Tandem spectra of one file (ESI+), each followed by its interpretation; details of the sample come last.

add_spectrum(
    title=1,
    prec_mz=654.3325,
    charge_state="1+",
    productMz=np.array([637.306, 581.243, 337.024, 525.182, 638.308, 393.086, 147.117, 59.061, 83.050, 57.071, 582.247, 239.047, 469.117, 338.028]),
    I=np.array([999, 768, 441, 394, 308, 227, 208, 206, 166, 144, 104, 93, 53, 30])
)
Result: Best ion formula, uncertain: C33H54NO8P2+. Confidence 0.79. Eluted at 3.0 min.
Possible structures for C33H50O8P2 [M+NH4]+ (probability): CC(C)(C)c1ccc(OP2(=O)OCC3(CO2)COP(=O)(Oc2ccc(C(C)(C)C)cc2C(C)(C)C)OC3)c(C(C)(C)C)c1, p=0.51 | other, p=0.49
Peak assignments: m/z 57.071 C4H9+ | m/z 83.050 C5H7O+ | m/z 147.117 C11H15+ | m/z 337.024 C11H15O8P2+ | m/z 393.086 C15H23O8P2+ | m/z 469.117 C21H27O8P2+ (C12H27N lost) | m/z 525.182 C25H35O8P2+ (C8H19N lost) | m/z 581.243 C29H43O8P2+ (C4H11N lost) | m/z 637.306 C33H51O8P2+ (NH3 lost)

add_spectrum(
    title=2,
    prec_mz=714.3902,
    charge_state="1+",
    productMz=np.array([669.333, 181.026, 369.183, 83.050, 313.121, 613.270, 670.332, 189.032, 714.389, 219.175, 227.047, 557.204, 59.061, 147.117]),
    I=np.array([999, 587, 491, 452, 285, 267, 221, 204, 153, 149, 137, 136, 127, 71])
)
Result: Mass differences fit C2H7N to 669.333. Low-mass fragments fit 147.117 C11H15+, 83.050 C5H7O+, 59.061 C2H7N2+. Eluted at 3.0 min.

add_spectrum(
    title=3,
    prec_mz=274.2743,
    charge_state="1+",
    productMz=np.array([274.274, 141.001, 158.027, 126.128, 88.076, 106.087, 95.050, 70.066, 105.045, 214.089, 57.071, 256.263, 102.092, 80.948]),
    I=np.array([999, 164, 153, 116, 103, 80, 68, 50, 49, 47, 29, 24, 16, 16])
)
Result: The ion is C16H36NO2+. Eluted at 3.0 min.

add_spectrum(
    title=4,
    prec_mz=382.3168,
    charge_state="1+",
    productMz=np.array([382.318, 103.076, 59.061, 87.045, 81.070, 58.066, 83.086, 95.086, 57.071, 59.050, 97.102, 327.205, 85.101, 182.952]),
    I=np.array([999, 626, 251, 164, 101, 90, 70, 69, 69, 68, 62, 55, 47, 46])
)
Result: Low-mass fragments fit 97.102 C7H13+, 95.086 C7H11+, 87.045 C4H7O2+, 85.101 C6H13+, 83.086 C6H11+, 81.070 C6H9+, 59.061 C2H7N2+, 59.050 C3H7O+, 58.066 C3H8N+, 57.071 C4H9+. Candidate ion formulas, none certain: C20H40N5O2+ (84% of fragment height). Eluted at 3.0 min.

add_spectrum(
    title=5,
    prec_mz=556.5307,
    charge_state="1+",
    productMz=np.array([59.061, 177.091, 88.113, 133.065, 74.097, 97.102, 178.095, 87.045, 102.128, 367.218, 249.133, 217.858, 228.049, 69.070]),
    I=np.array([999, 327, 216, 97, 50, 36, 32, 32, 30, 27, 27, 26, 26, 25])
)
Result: Low-mass fragments fit 88.113 C5H14N+, 74.097 C4H12N+, 59.061 C2H7N2+. Eluted at 3.0 min.

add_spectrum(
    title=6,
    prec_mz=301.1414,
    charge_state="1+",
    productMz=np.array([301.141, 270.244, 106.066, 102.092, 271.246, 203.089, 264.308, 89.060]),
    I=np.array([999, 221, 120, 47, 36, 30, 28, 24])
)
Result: Low-mass fragments fit 106.066 C7H8N+, 89.060 C4H9O2+. Eluted at 3.1 min.

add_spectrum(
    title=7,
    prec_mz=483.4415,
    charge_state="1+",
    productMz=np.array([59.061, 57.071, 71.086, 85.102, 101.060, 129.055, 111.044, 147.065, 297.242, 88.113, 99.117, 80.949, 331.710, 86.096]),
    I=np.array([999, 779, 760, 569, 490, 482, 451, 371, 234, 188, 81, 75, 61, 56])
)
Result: Ion C30H59O4+, likely [M+H]+ of C30H58O4; structure open. Class: Fatty Acyls. This scan alone may not settle the call. Confidence 0.90. Eluted at 3.1 min.
Possible structures for C30H58O4 [M+H]+ (probability): bis(10-methylundecyl) hexanedioate, CC(C)CCCCCCCCCOC(=O)CCCCC(=O)OCCCCCCCCCC(C)C, p=0.19 | didodecyl hexanedioate, CCCCCCCCCCCCOC(=O)CCCCC(=O)OCCCCCCCCCCCC, p=0.07 | bis(2-ethyldecyl) hexanedioate, CCCCCCCCC(CC)COC(=O)CCCCC(=O)OCC(CC)CCCCCCCC, p=0.04 | bis(2-butyloctyl) hexanedioate, CCCCCCC(CCCC)COC(=O)CCCCC(=O)OCC(CCCC)CCCCCC, p=0.04 | other, p=0.66
Peak assignments: m/z 57.071 C4H9+ | m/z 71.086 C5H11+ | m/z 85.102 C6H13+ | m/z 99.117 C7H15+ | m/z 101.060 C5H9O2+ | m/z 111.044 C6H7O2+ | m/z 129.055 C6H9O3+ | m/z 147.065 C6H11O4+ | m/z 297.242 C18H33O3+ (C12H26O lost)

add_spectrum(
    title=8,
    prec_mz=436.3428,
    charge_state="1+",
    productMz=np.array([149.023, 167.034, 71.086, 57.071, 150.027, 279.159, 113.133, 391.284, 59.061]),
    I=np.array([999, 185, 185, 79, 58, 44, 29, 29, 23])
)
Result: Ion C26H46NO4+, likely [M+NH4]+ of C26H42O4; structure open. Confidence 0.93. Eluted at 3.1 min.
Possible structures for C26H42O4 [M+NH4]+ (probability): Dinonyl phthalate, CCCCCCCCCOC(=O)c1ccccc1C(=O)OCCCCCCCCC, p=0.11 | Octyl decyl phthalate, CCCCCCCCCCOC(=O)c1ccccc1C(=O)OCCCCCCCC, p=0.05 | 1-O-heptyl 2-O-undecyl benzene-1,2-dicarboxylate, CCCCCCCCCCCOC(=O)c1ccccc1C(=O)OCCCCCCC, p=0.04 | bis(2-ethylheptyl) benzene-1,2-dicarboxylate, CCCCCC(CC)COC(=O)c1ccccc1C(=O)OCC(CC)CCCCC, p=0.03 | other, p=0.77
Peak assignments: m/z 57.071 C4H9+ | m/z 71.086 C5H11+ | m/z 149.023 C8H5O3+ | m/z 167.034 C8H7O4+ | m/z 279.159 C16H23O4+ (C10H23N lost)

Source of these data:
Sample origin: Homo sapiens
Extract: chloroform/methanol (2:1)
Material: plasma
Dataset: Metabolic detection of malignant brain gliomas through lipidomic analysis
